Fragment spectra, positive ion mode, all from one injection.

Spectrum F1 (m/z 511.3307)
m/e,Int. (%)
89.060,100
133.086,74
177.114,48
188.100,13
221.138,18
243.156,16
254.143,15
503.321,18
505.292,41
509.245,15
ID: Fragments with one fitting formula: 89.060 C4H9O2+. Retention 209 s.

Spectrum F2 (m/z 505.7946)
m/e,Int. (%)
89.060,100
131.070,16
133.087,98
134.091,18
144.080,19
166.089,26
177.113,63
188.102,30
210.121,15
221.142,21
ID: Fragments with one fitting formula: 144.080 C10H10N+, 89.060 C4H9O2+. Retention 209 s.

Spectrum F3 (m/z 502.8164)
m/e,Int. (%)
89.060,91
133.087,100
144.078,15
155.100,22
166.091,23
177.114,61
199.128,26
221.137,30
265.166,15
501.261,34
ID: Fragments with one fitting formula: 89.060 C4H9O2+. Retention 210 s.

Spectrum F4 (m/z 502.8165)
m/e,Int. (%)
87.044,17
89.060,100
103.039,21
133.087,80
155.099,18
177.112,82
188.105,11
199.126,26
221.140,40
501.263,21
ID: Fragments with one fitting formula: 103.039 C4H7O3+, 89.060 C4H9O2+, 87.044 C4H7O2+. Retention 211 s.

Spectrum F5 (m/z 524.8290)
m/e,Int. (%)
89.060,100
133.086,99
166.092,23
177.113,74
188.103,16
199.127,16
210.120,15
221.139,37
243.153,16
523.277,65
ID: Fragments with one fitting formula: 89.060 C4H9O2+. Retention 211 s.

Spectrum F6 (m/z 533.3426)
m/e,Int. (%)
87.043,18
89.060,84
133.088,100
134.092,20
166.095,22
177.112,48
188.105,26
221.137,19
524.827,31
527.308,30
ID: Fragments with one fitting formula: 89.060 C4H9O2+, 87.043 C4H7O2+. Retention 212 s.

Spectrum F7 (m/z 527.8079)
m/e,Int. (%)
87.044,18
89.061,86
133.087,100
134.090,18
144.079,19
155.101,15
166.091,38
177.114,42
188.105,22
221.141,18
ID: Fragments with one fitting formula: 89.061 C4H9O2+, 87.044 C4H7O2+. Retention 212 s.

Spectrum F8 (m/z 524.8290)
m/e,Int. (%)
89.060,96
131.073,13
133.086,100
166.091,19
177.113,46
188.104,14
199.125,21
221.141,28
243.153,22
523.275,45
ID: Fragments with one fitting formula: 89.060 C4H9O2+. Retention 212 s.

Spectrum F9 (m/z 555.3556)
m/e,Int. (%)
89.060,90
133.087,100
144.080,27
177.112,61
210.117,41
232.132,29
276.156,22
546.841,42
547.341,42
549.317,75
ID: Tentative composition C30H51O9+. A better scan would help confirm this. Retention 213 s.

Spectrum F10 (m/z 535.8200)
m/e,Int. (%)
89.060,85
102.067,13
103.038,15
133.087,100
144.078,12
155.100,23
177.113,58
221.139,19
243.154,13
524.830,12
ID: Fragments with one fitting formula: 103.038 C4H7O3+, 89.060 C4H9O2+. Retention 214 s.

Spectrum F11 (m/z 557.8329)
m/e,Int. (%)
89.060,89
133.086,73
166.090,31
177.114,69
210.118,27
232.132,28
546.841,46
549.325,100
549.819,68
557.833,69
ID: Fragments with one fitting formula: 89.060 C4H9O2+. Retention 214 s.

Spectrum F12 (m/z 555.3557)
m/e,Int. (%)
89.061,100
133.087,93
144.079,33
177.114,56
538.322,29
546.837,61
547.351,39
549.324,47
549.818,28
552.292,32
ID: Tentative composition C30H51O9+. A better scan would help confirm this. Retention 214 s.

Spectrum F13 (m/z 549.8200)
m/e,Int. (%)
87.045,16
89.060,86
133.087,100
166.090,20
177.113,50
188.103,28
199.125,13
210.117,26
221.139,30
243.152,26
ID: Fragments with one fitting formula: 89.060 C4H9O2+, 87.045 C4H7O2+. Retention 214 s.

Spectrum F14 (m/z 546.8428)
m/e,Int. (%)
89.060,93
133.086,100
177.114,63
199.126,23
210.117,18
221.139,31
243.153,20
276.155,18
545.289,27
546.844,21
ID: Fragments with one fitting formula: 89.060 C4H9O2+. Retention 215 s.

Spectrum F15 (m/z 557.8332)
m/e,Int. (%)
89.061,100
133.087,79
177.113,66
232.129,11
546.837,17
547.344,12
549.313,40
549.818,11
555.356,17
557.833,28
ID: Fragments with one fitting formula: 89.061 C4H9O2+. Retention 215 s.

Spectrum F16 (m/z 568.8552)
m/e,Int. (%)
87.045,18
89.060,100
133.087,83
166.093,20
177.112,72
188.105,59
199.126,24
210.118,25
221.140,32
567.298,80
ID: Fragments with one fitting formula: 89.060 C4H9O2+, 87.045 C4H7O2+. Retention 216 s.

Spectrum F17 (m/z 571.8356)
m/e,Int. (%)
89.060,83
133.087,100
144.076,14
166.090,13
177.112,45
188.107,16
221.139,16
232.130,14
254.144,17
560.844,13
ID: Fragments with one fitting formula: 144.076 C5H10N3O2+, 89.060 C4H9O2+. Retention 216 s.

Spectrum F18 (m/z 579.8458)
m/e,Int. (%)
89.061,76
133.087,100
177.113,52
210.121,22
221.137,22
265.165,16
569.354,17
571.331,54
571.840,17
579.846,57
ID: Unknown. Retention 217 s.

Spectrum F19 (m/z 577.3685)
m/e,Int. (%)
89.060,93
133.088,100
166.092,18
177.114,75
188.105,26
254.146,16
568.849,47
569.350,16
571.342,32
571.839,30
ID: Fragments with one fitting formula: 89.060 C4H9O2+. Retention 217 s.

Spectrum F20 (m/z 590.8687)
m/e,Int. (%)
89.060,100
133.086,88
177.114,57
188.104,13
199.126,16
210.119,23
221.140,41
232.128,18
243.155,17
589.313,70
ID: Fragments with one fitting formula: 89.060 C4H9O2+. Retention 217 s.

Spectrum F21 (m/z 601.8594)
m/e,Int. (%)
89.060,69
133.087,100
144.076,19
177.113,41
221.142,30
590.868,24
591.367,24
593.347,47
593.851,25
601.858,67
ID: Fragments with one fitting formula: 144.076 C5H10N3O2+, 89.060 C4H9O2+. Retention 217 s.

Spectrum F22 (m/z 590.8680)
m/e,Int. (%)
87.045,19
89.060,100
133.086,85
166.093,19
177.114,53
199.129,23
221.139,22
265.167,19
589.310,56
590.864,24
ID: Fragments with one fitting formula: 89.060 C4H9O2+. Retention 218 s.

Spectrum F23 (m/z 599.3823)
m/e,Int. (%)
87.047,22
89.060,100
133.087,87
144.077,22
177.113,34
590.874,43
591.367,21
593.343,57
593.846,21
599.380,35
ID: Fragments with one fitting formula: 89.060 C4H9O2+. Retention 219 s.

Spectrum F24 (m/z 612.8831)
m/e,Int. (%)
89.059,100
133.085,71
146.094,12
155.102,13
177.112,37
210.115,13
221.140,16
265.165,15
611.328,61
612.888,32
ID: Fragments with one fitting formula: 89.059 C4H9O2+. Retention 219 s.

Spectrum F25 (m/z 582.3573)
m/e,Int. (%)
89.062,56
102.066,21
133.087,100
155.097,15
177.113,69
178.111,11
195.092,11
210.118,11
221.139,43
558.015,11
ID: Tentative composition C38H48NO4+. This ion alone may not settle the call. Retention 219 s.

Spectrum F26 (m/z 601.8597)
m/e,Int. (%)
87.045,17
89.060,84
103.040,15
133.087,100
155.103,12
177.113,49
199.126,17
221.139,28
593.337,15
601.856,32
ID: Fragments with one fitting formula: 103.040 C4H7O3+, 89.060 C4H9O2+, 87.045 C4H7O2+. Retention 220 s.

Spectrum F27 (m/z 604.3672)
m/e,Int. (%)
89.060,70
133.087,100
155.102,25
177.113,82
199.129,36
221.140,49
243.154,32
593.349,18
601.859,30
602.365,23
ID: Tentative composition C30H54NO11+. A better scan would help confirm this. Retention 220 s.

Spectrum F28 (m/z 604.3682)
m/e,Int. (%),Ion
89.061,83,
102.069,17,
124.082,18,
133.086,100,
155.101,19,
177.112,82,C8H17O4+
199.127,31,
221.138,48,C10H21O5+
243.156,23,
602.359,15,
ID: Tentative composition C30H54NO11+. A better scan would help confirm this. Retention 221 s.

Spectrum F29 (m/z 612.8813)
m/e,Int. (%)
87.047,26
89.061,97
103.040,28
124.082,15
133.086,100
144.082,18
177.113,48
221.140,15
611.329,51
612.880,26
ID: Fragments with one fitting formula: 103.040 C4H7O3+. Retention 221 s.

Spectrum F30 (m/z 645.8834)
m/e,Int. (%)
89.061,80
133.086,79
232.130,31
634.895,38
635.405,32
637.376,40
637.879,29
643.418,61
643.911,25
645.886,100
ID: No confident match or formula. Retention 221 s.

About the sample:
Species: Homo sapiens
Mass spectrometer: maXis
Study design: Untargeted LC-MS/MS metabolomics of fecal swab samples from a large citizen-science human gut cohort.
Clinical group: healthy
Extract: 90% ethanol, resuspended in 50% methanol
Material: feces
Dataset: AmericanGut3K dataset
